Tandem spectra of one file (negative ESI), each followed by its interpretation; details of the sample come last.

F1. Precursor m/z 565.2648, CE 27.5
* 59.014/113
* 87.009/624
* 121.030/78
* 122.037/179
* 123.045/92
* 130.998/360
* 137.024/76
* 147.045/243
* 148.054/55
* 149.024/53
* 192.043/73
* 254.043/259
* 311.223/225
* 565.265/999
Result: Tentative composition C29H41O11-. (p = 0.63).
Peaks: 565.265: precursor; 311.223: C18H31O4-; 254.043: C11H10O7-•; 192.043: C10H8O4-•; 149.024: C8H5O3-; 147.045: C9H7O2-; 137.024: C7H5O3-; 130.998: C4H3O5-; 123.045: C7H7O2-; 122.037: C7H6O2-•; 121.030: C7H5O2-; 87.009: C3H3O3-; 59.014: C2H3O2-

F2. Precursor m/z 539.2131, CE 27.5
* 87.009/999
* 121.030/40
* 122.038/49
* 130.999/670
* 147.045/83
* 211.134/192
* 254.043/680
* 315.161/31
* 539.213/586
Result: Likely formula C26H36O12 ([M-H]-, ion C26H35O12-). (p = 0.87).
Peaks: 539.213: precursor; 254.043: C11H10O7-•; 211.134: C12H19O3-; 147.045: C9H7O2-; 130.999: C4H3O5-; 121.030: C7H5O2-; 87.009: C3H3O3-

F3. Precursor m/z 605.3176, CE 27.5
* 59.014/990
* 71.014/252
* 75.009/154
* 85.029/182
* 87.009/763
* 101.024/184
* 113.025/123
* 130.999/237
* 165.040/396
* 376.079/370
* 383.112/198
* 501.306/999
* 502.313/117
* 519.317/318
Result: Likely formula C29H50O13 ([M-H]-, ion C29H49O13-). (p = 0.76).
Peaks: 519.317: C26H47O10- loss of C3H2O3; 501.306: C26H45O9- loss of C3H4O4; 165.040: C5H9O6-; 130.999: C4H3O5-; 113.025: C5H5O3-; 101.024: C4H5O3-; 87.009: C3H3O3-; 85.029: C4H5O2-; 75.009: C2H3O3-; 71.014: C3H3O2-; 59.014: C2H3O2-

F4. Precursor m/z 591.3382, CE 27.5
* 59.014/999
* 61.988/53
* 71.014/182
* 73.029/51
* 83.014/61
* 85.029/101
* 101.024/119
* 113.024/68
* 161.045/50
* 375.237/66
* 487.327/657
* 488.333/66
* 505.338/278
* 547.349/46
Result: Likely formula C29H52O12 ([M-H]-, ion C29H51O12-). (p = 0.88).
Peaks: 547.349: C28H51O10- loss of CO2; 505.338: C26H49O9- loss of C3H2O3; 487.327: C26H47O8- loss of C3H4O4; 161.045: C6H9O5-; 113.024: C5H5O3-; 101.024: C4H5O3-; 85.029: C4H5O2-; 83.014: C4H3O2-; 73.029: C3H5O2-; 71.014: C3H3O2-; 59.014: C2H3O2-

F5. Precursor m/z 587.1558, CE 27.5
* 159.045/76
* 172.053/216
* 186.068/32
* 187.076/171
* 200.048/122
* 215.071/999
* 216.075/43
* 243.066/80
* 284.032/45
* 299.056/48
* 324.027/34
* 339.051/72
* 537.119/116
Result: Formula candidates: C32H27O11-, score 0.86. If right, neutral C32H28O11, [M-H]-. Under C32H27O11-: peaks explained: 537.119 C31H21O9-, 339.051 C18H11O7-, 299.056 C16H11O6-, 243.066 C14H11O4-, 215.071 C13H11O3-, 187.076 C12H11O2-, 159.045 C10H7O2-. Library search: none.

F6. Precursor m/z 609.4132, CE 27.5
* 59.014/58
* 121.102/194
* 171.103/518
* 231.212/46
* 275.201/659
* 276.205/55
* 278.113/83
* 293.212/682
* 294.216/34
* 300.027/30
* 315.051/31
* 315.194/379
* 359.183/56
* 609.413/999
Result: Small ions: 121.102 C9H13-, 59.014 C2H3O2-. Formula candidates: C33H57N2O8-, score 0.22. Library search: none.

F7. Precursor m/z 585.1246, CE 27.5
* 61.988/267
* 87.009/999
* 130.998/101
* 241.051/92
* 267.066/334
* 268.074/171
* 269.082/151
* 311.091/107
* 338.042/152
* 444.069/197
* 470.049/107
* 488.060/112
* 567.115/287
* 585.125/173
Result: Tentative composition C28H25O14-. (p = 0.63).
Peaks: 585.125: precursor; 567.115: C28H23O13- loss of H2O; 488.060: C22H16O13-•; 470.049: C22H14O12-•; 444.069: C21H16O11-•; 269.082: C16H13O4-; 268.074: C16H12O4-•; 267.066: C16H11O4-; 241.051: C14H9O4-; 130.998: C4H3O5-; 87.009: C3H3O3-

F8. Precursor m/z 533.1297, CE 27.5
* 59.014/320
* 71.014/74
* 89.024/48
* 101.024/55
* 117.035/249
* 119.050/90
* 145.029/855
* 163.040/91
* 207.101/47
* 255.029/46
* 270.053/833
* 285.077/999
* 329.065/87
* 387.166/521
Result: Tentative composition C25H25O13-. (p = 0.90).
Peaks: 285.077: C16H13O5-; 270.053: C15H10O5-•; 163.040: C9H7O3-; 145.029: C9H5O2-; 119.050: C8H7O-; 117.035: C8H5O-; 101.024: C4H5O3-; 89.024: C3H5O3-; 71.014: C3H3O2-; 59.014: C2H3O2-

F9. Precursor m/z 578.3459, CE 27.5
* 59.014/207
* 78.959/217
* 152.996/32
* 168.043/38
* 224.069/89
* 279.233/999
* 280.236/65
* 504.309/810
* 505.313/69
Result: Tentatively the lipid LPC 18:2 (C26H50NO7P, [M+CH3COO]-). (p = 0.50).
Peaks: 504.309: C25H47NO7P- loss of C3H6O2; 279.233: C18H31O2-; 224.069: C7H15NO5P-; 78.959: O3P-; 59.014: C2H3O2-

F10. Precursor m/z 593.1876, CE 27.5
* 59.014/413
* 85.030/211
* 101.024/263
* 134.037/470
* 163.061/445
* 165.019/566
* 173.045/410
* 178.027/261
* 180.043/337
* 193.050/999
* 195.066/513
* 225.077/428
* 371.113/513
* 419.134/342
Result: Tentative composition C28H33O14-. (p = 0.89).
Peaks: 419.134: C21H23O9- loss of C7H10O5; 371.113: C20H19O7-; 225.077: C11H13O5-; 195.066: C10H11O4-; 193.050: C10H9O4-; 180.043: C9H8O4-•; 178.027: C9H6O4-•; 173.045: C7H9O5-; 165.019: C8H5O4-; 163.061: C6H11O5-; 134.037: C8H6O2-•; 101.024: C4H5O3-; 85.030: C4H5O2-; 59.014: C2H3O2-

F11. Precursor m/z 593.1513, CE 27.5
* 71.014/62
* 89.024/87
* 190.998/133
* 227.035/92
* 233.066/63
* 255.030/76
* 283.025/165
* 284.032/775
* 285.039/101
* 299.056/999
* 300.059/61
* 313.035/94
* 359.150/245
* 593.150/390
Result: Tentative composition C27H29O15-. The call may need more than this one scan. (p = 0.68).
Structure candidates for C27H30O15 [M-H]-, most likely first: Orientin 2''-O-rhamnoside, CC1OC(OC2C(c3c(O)cc(O)c4c(=O)cc(-c5ccc(O)c(O)c5)oc34)OC(CO)C(O)C2O)C(O)C(O)C1O: 0.24; 2''-O-rhamnosylisoorietin, CC1OC(OC2C(c3c(O)cc4oc(-c5ccc(O)c(O)c5)cc(=O)c4c3O)OC(CO)C(O)C2O)C(O)C(O)C1O: 0.05; none of these: 0.71
Peaks: 593.150: precursor; 359.150: C20H23O6-; 313.035: C16H9O7-; 299.056: C16H11O6-; 284.032: C15H8O6-•; 233.066: C9H13O7-; 227.035: C13H7O4-; 89.024: C3H5O3-; 71.014: C3H3O2-

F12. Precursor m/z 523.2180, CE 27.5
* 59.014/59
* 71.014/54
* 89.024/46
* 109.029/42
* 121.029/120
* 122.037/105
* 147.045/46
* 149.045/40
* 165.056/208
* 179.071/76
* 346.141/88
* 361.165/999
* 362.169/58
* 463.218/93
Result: Tentatively Secoisolariciresinol monoglucoside, COc1cc(CC(CO)C(COC2OC(CO)C(O)C(O)C2O)Cc2ccc(O)c(OC)c2)ccc1O or a related isomer (C26H36O11, [M-H]-). Class: Lignan glycosides. (p = 0.56).
Structure candidates for C26H36O11 [M-H]-, most likely first: Secoisolariciresinol monoglucoside, COc1cc(CC(CO)C(COC2OC(CO)C(O)C(O)C2O)Cc2ccc(O)c(OC)c2)ccc1O: 0.56; none of these: 0.44
Peaks: 361.165: C20H25O6- loss of C6H10O5; 179.071: C10H11O3-; 165.056: C9H9O3-; 149.045: C5H9O5-; 147.045: C9H7O2-; 122.037: C7H6O2-•; 121.029: C7H5O2-; 109.029: C6H5O2-; 89.024: C3H5O3-; 71.014: C3H3O2-; 59.014: C2H3O2-

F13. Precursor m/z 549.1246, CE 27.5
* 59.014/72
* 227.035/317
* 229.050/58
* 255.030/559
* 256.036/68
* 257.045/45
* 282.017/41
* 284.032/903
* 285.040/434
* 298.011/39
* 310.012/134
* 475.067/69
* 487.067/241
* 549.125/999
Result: Tentatively O=c1c(OC2OC(CO)C(O)C2OC2OCC(O)C(O)C2O)c(-c2ccc(O)cc2)oc2cc(O)cc(O)c12 or a related isomer (C25H26O14, [M-H]-). Class: Flavonoids. (p = 0.52).
Structure candidates for C25H26O14 [M-H]-, most likely first: O=c1c(OC2OC(CO)C(O)C2OC2OCC(O)C(O)C2O)c(-c2ccc(O)cc2)oc2cc(O)cc(O)c12: 0.35; none of these: 0.65
Peaks: 549.125: precursor; 284.032: C15H8O6-•; 227.035: C13H7O4-; 59.014: C2H3O2-

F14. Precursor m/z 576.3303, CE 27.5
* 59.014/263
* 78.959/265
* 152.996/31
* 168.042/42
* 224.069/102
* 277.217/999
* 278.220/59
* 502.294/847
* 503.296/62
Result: Likely formula C26H48NO7P ([M+CH3COO]-, ion C28H51NO9P-). Class: Glycerophospholipids. (p = 0.85).
Peaks: 502.294: C25H45NO7P- loss of C3H6O2; 277.217: C18H29O2-; 224.069: C7H15NO5P-; 168.042: C4H11NO4P-; 78.959: O3P-; 59.014: C2H3O2-

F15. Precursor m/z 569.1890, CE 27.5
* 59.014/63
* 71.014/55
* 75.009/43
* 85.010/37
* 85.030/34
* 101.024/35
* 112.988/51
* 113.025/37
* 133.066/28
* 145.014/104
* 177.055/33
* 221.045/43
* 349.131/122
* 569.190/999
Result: Small ions: 113.025 C5H5O3-, 101.024 C4H5O3-, 85.030 C4H5O2-, 75.009 C2H3O3-, 71.014 C3H3O2-, 59.014 C2H3O2-. Possible markers: 113.025 (hexuronic acid or hexose fragment). Formula: undetermined. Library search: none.

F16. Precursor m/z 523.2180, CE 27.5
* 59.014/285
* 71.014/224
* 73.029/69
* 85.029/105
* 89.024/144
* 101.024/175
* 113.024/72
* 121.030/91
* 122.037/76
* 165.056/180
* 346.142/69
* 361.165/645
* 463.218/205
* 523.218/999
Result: Tentatively Secoisolariciresinol monoglucoside, COc1cc(CC(CO)C(COC2OC(CO)C(O)C(O)C2O)Cc2ccc(O)c(OC)c2)ccc1O or a related isomer (C26H36O11, [M-H]-). Class: Lignan glycosides. (p = 0.55).
Structure candidates for C26H36O11 [M-H]-, most likely first: Secoisolariciresinol monoglucoside, COc1cc(CC(CO)C(COC2OC(CO)C(O)C(O)C2O)Cc2ccc(O)c(OC)c2)ccc1O: 0.55; none of these: 0.45
Peaks: 523.218: precursor; 361.165: C20H25O6- loss of C6H10O5; 346.142: C19H22O6-•; 165.056: C9H9O3-; 122.037: C7H6O2-•; 121.030: C7H5O2-; 113.024: C5H5O3-; 101.024: C4H5O3-; 89.024: C3H5O3-; 85.029: C4H5O2-; 73.029: C3H5O2-; 71.014: C3H3O2-; 59.014: C2H3O2-

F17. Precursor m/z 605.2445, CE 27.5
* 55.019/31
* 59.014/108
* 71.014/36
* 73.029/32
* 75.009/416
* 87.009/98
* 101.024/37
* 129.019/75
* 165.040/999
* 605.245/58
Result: Formula candidates: C27H41O15-, score 0.88. Under C27H41O15-: fragments: 165.040 C5H9O6-, 129.019 C5H5O4-, 87.009 C3H3O3-, 75.009 C2H3O3-, 59.014 C2H3O2-. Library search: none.

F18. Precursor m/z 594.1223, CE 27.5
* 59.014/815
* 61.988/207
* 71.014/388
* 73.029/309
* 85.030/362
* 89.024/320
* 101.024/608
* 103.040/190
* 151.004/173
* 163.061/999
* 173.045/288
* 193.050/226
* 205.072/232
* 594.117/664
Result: Small ions: 103.040 C4H7O3-, 101.024 C4H5O3-, 89.024 C3H5O3-, 85.030 C4H5O2-, 73.029 C3H5O2-, 71.014 C3H3O2-, 59.014 C2H3O2-. Possible markers: 89.024 (lactate). Formula: undetermined. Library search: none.

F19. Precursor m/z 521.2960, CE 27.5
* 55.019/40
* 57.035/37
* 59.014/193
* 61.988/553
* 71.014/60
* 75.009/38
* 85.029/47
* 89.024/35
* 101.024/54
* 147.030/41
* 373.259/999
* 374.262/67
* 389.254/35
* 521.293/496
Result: Small ions: 101.024 C4H5O3-, 71.014 C3H3O2-, 59.014 C2H3O2-. Formula: undetermined. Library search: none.

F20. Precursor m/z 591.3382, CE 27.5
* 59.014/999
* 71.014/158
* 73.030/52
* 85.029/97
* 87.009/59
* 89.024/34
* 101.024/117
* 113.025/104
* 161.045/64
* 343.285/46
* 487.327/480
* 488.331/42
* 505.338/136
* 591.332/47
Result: Likely formula C29H52O12 ([M-H]-, ion C29H51O12-). (p = 0.89).
Peaks: 505.338: C26H49O9- loss of C3H2O3; 487.327: C26H47O8- loss of C3H4O4; 343.285: C20H39O4-; 161.045: C6H9O5-; 113.025: C5H5O3-; 101.024: C4H5O3-; 87.009: C3H3O3-; 85.029: C4H5O2-; 73.030: C3H5O2-; 71.014: C3H3O2-; 59.014: C2H3O2-

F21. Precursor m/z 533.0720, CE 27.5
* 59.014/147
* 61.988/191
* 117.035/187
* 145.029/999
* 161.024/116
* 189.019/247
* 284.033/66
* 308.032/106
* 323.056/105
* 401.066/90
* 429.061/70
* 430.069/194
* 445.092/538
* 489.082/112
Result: Mass differences fit CO2 to 489.082. Small ions: 59.014 C2H3O2-. Formula candidates: C19H21N2O14S-, score 0.14. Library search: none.

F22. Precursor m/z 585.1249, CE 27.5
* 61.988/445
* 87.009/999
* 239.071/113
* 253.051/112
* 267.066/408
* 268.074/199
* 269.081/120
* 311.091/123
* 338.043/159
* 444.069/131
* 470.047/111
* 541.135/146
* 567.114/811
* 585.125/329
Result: Tentative composition C28H25O14-. (p = 0.63).
Peaks: 585.125: precursor; 567.114: C28H23O13- loss of H2O; 541.135: C27H25O12- loss of CO2; 444.069: C21H16O11-•; 338.043: C18H10O7-•; 253.051: C15H9O4-; 239.071: C15H11O3-; 87.009: C3H3O3-

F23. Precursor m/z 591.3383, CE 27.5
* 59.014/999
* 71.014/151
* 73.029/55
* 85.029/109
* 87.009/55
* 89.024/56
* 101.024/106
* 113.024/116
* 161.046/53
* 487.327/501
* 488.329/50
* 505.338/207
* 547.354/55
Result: Likely formula C29H52O12 ([M-H]-, ion C29H51O12-). (p = 0.89).
Peaks: 505.338: C26H49O9- loss of C3H2O3; 487.327: C26H47O8- loss of C3H4O4; 161.046: C6H9O5-; 113.024: C5H5O3-; 101.024: C4H5O3-; 89.024: C3H5O3-; 87.009: C3H3O3-; 85.029: C4H5O2-; 73.029: C3H5O2-; 71.014: C3H3O2-; 59.014: C2H3O2-

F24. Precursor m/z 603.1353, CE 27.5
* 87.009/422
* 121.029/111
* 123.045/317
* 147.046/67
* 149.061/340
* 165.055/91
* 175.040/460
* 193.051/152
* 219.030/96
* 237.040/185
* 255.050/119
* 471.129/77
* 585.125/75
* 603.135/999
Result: Likely formula C28H28O15 ([M-H]-, ion C28H27O15-). (p = 0.85).
Peaks: 603.135: precursor; 585.125: C28H25O14- loss of H2O; 237.040: C11H9O6-; 219.030: C11H7O5-; 193.051: C10H9O4-; 175.040: C10H7O3-; 165.055: C9H9O3-; 149.061: C9H9O2-; 147.046: C9H7O2-; 123.045: C7H7O2-; 121.029: C7H5O2-; 87.009: C3H3O3-

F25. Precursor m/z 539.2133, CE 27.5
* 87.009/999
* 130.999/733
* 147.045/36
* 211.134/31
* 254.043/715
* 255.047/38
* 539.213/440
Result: Likely formula C26H36O12 ([M-H]-, ion C26H35O12-). (p = 0.87).
Peaks: 539.213: precursor; 254.043: C11H10O7-•; 130.999: C4H3O5-; 87.009: C3H3O3-

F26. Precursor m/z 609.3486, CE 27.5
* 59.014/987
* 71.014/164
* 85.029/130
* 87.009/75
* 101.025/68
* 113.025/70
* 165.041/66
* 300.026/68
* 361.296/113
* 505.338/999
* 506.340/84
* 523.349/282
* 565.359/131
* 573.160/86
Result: Likely formula C29H54O13 ([M-H]-, ion C29H53O13-). (p = 0.85).
Peaks: 565.359: C28H53O11- loss of CO2; 523.349: C26H51O10- loss of C3H2O3; 505.338: C26H49O9- loss of C3H4O4; 361.296: C20H41O5-; 165.041: C5H9O6-; 113.025: C5H5O3-; 101.025: C4H5O3-; 87.009: C3H3O3-; 85.029: C4H5O2-; 71.014: C3H3O2-; 59.014: C2H3O2-

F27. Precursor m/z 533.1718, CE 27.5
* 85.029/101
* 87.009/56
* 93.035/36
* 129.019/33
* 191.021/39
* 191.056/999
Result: Tentative composition C19H33O17-. (p = 0.82).
Peaks: 191.056: C7H11O6-; 87.009: C3H3O3-; 85.029: C4H5O2-

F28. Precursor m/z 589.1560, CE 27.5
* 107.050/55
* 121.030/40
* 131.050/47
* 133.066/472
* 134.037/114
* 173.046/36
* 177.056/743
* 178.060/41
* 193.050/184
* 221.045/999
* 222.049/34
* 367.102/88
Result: Tentative composition C28H29O14-. (p = 0.60).
Peaks: 221.045: C11H9O5-; 193.050: C10H9O4-; 177.056: C10H9O3-; 134.037: C8H6O2-•; 133.066: C9H9O-; 131.050: C9H7O-; 121.030: C7H5O2-; 107.050: C7H7O-

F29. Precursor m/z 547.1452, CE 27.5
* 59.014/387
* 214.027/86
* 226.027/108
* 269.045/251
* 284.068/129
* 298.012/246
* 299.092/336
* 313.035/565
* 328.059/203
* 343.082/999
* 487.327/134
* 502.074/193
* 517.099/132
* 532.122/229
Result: Tentative composition C26H27O13-. (p = 0.82).
Peaks: 532.122: C25H24O13-•; 517.099: C24H21O13- loss of C2H6; 343.082: C18H15O7-; 328.059: C17H12O7-•; 313.035: C16H9O7-; 299.092: C17H15O5-; 59.014: C2H3O2-
